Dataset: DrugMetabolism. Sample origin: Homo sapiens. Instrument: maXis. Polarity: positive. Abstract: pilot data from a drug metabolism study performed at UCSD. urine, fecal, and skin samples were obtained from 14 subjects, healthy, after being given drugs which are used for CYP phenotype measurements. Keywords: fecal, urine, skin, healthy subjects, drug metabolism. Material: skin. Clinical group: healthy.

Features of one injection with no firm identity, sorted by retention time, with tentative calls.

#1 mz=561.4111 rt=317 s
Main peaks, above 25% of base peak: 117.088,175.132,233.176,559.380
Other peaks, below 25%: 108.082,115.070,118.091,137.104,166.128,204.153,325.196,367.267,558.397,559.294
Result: Best ion formula, uncertain: C34H57O6+. This scan alone may not settle the call. Much of the strong signal is not assigned to this ion.

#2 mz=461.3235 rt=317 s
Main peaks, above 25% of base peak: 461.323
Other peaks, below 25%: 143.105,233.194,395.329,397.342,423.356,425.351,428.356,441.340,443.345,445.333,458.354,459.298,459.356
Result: Best ion formula, uncertain: C28H45O5+. This scan alone may not settle the call.

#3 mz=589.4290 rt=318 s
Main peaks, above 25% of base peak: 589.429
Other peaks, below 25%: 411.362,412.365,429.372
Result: Best ion formula, uncertain: C30H62NaO9+. This ion alone may not settle the call.

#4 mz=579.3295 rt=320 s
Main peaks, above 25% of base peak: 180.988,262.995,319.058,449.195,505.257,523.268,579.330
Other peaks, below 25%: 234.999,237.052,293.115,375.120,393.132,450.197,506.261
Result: Best ion formula, uncertain: C28H52O10P+.
Peak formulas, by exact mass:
m/z 579.330 C28H52O10P+ precursor
m/z 523.268 C24H44O10P+ (loss of C4H8)
m/z 505.257 C24H42O9P+ (loss of C4H10O)
m/z 449.195 C20H34O9P+
m/z 393.132 C16H26O9P+
m/z 180.988 C4H6O6P+

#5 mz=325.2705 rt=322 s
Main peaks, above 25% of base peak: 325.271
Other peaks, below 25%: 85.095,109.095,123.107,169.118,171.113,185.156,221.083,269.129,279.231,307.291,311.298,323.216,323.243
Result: Best ion formula, uncertain: C20H37O3+. This scan alone may not settle the call.

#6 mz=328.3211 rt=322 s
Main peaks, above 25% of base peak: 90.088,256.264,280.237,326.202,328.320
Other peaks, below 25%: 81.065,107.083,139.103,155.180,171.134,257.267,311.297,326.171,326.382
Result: Ion formula C20H42NO2+; adduct and structure open.

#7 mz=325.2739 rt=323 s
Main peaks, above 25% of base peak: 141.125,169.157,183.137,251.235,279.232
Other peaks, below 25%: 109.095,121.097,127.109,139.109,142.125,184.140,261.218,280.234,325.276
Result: A weak lead: FA 18:2;O ethyl ester, C20H36O3, [M+H]+.
Peak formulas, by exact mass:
m/z 279.232 C18H31O2+ (loss of C2H6O)
m/z 261.218 C18H29O+ (loss of C2H8O2)
m/z 251.235 C17H31O+ (loss of C3H6O2)
m/z 183.137 C11H19O2+
m/z 169.157 C11H21O+
m/z 141.125 C9H17O+

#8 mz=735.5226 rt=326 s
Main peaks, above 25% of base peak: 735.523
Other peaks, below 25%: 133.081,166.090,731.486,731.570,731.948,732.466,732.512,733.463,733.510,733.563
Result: Best ion formula, uncertain: C37H76NaO12+. This ion alone may not settle the call.

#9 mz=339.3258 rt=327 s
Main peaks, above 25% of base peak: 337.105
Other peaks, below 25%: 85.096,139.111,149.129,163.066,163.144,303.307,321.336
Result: Ion formula C22H43O2+; adduct and structure open. This scan alone may not settle the call. Much of the strong signal is not assigned to this ion.

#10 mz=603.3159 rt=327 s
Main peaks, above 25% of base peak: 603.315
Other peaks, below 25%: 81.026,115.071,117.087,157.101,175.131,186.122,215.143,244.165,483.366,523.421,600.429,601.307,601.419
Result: Best ion formula, uncertain: C28H51NaO10P+. What was isolated is the M+2 isotope of that ion.

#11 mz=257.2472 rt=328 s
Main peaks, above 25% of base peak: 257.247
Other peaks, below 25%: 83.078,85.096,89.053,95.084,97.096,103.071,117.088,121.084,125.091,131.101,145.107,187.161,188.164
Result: Best ion formula, uncertain: C16H33O2+.

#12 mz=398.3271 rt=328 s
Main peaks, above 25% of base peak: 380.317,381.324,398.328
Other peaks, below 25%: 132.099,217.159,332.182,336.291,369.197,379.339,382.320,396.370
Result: Best ion formula, uncertain: C23H44NO4+. This scan alone may not settle the call.
Peak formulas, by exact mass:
m/z 398.328 C23H44NO4+ precursor
m/z 380.317 C23H42NO3+ (loss of H2O)

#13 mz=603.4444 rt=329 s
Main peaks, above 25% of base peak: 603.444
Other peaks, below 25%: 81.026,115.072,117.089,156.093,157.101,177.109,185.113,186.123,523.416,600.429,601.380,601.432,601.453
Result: Ion formula C31H64NaO9+; adduct and structure open. This ion alone may not settle the call.

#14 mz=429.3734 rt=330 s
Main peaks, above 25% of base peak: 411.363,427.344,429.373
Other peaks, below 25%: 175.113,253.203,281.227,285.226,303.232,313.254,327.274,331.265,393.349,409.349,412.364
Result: Ion formula C29H49O2+; adduct and structure open.

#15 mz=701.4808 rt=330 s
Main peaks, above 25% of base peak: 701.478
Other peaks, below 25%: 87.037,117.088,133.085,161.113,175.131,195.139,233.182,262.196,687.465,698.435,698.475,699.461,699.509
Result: Best ion formula, uncertain: C36H70NaO11+. This scan alone may not settle the call.

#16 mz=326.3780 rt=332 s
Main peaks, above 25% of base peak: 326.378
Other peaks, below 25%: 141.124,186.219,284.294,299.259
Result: [M]+ of C22H48N; probably Didecyl-dimethylammonium, CCCCCCCCCC[N+](C)(C)CCCCCCCCCC or a near isomer.

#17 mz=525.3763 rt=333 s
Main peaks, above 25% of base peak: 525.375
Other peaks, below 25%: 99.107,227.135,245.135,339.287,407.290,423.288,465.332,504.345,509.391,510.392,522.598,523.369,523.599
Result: Best ion formula, uncertain: C28H54NaO7+. This scan alone may not settle the call.

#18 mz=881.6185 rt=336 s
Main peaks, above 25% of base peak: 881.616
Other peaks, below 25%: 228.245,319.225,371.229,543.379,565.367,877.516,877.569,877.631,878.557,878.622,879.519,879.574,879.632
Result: Best ion formula, uncertain: C44H90NaO15+. This ion alone may not settle the call.

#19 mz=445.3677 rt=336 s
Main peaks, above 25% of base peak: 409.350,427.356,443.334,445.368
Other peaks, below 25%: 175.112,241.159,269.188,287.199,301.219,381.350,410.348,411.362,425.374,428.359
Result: Best ion formula, uncertain: C29H49O3+.

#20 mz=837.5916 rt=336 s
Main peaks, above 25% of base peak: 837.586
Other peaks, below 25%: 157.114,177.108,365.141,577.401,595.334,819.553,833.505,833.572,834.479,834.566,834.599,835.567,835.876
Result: Best ion formula, uncertain: C42H86NaO14+. This ion alone may not settle the call.

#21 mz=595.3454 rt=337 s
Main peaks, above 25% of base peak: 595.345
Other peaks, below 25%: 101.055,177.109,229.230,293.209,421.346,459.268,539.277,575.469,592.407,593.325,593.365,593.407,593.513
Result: Best ion formula, uncertain: C30H52NaO10+. This ion alone may not settle the call.

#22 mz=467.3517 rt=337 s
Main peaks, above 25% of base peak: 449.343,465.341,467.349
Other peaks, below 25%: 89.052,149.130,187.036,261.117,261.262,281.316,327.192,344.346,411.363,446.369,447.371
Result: Best ion formula, uncertain: C29H48NaO3+. This ion alone may not settle the call.

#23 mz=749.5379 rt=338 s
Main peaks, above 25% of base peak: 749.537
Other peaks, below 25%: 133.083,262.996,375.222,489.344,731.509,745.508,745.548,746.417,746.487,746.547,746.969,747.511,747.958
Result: Best ion formula, uncertain: C38H78NaO12+. This ion alone may not settle the call.

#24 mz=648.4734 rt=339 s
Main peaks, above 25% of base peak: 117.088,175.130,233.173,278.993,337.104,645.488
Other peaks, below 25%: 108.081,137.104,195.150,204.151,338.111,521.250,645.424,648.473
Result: Fragments with one fitting formula: 108.081 C7H10N+. No formula scored well. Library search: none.

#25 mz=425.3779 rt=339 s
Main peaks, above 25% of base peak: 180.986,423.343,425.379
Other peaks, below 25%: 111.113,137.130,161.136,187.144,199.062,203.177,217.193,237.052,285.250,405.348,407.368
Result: Best ion formula, uncertain: C30H49O+.

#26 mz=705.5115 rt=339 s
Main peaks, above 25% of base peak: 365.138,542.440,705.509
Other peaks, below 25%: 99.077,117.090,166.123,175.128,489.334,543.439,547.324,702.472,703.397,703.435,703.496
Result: Best ion formula, uncertain: C36H74NaO11+. This ion alone may not settle the call.

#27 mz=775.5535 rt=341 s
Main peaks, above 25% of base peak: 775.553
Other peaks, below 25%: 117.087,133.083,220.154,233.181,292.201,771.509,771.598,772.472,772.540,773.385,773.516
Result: Best ion formula, uncertain: C45H77NO7P+. What was isolated is the M+1 isotope of that ion.

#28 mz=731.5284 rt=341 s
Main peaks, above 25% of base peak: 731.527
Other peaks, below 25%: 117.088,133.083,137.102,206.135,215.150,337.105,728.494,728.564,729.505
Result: Best ion formula, uncertain: C38H76NaO11+. This ion alone may not settle the call.

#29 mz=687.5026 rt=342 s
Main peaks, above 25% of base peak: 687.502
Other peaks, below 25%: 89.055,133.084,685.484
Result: Best ion formula, uncertain: C36H72NaO10+. This ion alone may not settle the call.
